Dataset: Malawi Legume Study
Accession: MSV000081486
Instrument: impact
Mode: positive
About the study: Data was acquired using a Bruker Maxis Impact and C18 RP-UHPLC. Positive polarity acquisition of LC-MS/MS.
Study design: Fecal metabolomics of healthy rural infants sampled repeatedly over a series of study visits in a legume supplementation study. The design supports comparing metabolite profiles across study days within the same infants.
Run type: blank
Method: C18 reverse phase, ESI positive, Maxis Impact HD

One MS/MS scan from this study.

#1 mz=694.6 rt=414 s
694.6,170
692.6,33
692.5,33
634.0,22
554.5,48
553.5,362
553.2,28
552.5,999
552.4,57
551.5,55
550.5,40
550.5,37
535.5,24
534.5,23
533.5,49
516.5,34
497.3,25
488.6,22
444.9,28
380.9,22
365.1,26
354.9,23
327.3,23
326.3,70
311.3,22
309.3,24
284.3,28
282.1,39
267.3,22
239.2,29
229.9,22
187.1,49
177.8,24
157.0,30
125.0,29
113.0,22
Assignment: A weak lead: PE-Cer 35:0;O3, C37H77N2O7P, [M+H]+. What was isolated is the M+1 isotope of that ion. Estimated probability 0.82.
